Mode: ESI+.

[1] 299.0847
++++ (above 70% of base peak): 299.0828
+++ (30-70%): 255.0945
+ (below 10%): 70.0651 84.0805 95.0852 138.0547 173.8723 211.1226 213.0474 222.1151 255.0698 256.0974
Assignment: Mass differences fit CO2 to 255.0945. Tentative formulas, best first: C16H15N2O2S+ (77% of fragment height); C10H16N2NaO7+ (66% of fragment height). Top candidate: [M+H]+ of C16H14N2O2S. Under C16H15N2O2S+: main product ions: 255.0945 C15H15N2S+, 213.0474 C12H9N2S+, 211.1226 C14H15N2+, 70.0651 C4H8N+. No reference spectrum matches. Elutes at 2.8 min.

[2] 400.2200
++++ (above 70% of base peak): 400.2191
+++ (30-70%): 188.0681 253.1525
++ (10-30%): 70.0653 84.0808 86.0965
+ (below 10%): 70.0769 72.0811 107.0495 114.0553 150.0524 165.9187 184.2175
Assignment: Main product ions: 253.1525 C11H22N2NaO3+, 188.0681 C9H11NNaO2+, 86.0965 C5H12N+. Best ion formula, uncertain: C20H31N3NaO4+. (p = 0.63). Elutes at 3.1 min.

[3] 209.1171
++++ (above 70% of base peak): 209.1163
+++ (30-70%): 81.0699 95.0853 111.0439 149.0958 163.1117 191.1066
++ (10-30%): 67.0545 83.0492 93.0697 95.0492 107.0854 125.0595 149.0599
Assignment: Mass differences fit H2O to 191.1066, CH2O2 to 163.1117, C2H4O2 to 149.0958. Fragments with one fitting formula: 163.1117 C11H15O+, 149.0958 C10H13O+, 111.0439 C6H7O2+, 95.0853 C7H11+, 81.0699 C6H9+. Formula: undetermined. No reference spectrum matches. Elutes at 3.5 min.

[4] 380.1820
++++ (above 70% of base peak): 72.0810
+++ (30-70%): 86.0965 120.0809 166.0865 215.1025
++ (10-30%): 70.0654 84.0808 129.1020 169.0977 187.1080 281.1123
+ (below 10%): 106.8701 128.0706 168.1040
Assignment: Main product ions: 86.0965 C5H12N+, 72.0810 C4H10N+. Tentatively Val-Asp-Phe, CC(C)C(N)C(=O)NC(CC(=O)O)C(=O)NC(Cc1ccccc1)C(=O)O or a related isomer (C18H25N3O6, [M+H]+). Class: Polypeptides. (p = 0.57). Elutes at 2.5 min.
Ranked candidates for C18H25N3O6 [M+H]+: Val-Asp-Phe, CC(C)C(N)C(=O)NC(CC(=O)O)C(=O)NC(Cc1ccccc1)C(=O)O: 0.57; other: 0.43

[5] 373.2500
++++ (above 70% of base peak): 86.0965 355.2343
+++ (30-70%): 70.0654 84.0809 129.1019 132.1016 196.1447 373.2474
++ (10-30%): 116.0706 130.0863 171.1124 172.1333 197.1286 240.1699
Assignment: Fragments with one fitting formula: 172.1333 C9H18NO2+, 130.0863 C6H12NO2+, 86.0965 C5H12N+, 84.0809 C5H10N+, 70.0654 C4H8N+. Possible markers: 86.0965 (leucine or isoleucine immonium), 84.0809 (lysine or pipecolate immonium), 70.0654 (proline immonium). Formula: undetermined. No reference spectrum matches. Elutes at 2.6 min.

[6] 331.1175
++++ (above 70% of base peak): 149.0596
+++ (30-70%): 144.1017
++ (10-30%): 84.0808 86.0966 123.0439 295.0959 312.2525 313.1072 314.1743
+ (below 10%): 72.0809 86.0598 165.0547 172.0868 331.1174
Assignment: Mass differences fit H2O to 313.1072, 2 H2O to 295.0959. Fragments with one fitting formula: 172.0868 C10H10N3+, 144.1017 C7H14NO2+, 123.0439 C7H7O2+, 86.0966 C5H12N+, 84.0808 C5H10N+. Possible markers: 86.0966 (leucine or isoleucine immonium), 84.0808 (lysine or pipecolate immonium). Tentative formulas, best first: C11H19N6O4S+ (78% of fragment height). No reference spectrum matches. Elutes at 3.0 min.

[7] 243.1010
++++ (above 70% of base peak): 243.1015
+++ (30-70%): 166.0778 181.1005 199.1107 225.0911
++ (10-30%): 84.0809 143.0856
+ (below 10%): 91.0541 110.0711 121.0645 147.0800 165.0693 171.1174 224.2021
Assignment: Mass differences fit H2O to 225.0911, CO2 to 199.1107. Fragments with one fitting formula: 171.1174 C13H15+, 143.0856 C11H11+, 110.0711 C5H8N3+, 91.0541 C7H7+, 84.0809 C5H10N+. Possible markers: 84.0809 (lysine or pipecolate immonium). Formula: undetermined. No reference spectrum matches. Elutes at 3.5 min.

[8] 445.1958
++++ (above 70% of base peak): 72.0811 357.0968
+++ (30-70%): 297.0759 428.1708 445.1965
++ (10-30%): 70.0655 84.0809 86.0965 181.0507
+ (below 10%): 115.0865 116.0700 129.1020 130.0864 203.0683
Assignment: Mass differences fit NH3 to 428.1708. Fragments with one fitting formula: 129.1020 C6H13N2O+, 86.0965 C5H12N+, 84.0809 C5H10N+, 72.0811 C4H10N+, 70.0655 C4H8N+. Possible markers: 86.0965 (leucine or isoleucine immonium), 84.0809 (lysine or pipecolate immonium). Tentative formulas, best first: C24H25N6O3+ (90% of fragment height). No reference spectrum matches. Elutes at 2.8 min.

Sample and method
Organism or sample type: Mus musculus
Instrument: Q Exactive
Study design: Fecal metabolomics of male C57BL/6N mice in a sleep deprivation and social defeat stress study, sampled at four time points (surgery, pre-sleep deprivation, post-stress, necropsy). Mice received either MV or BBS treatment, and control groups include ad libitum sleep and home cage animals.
Run details: sleep: sleep deprivation; time: necropsy; method: C18 reverse phase, positive mode, Q Exactive; strain: C57BL/6N; latitude and longitude as deposited: 42.06 N, 87.67 W; extract: methanol-water (1:1); treatment: BBS (control); material: stool
Title: ONR Primary - Stool
Tags: sleep, GNPS, ONR, Stool, Metabolomics
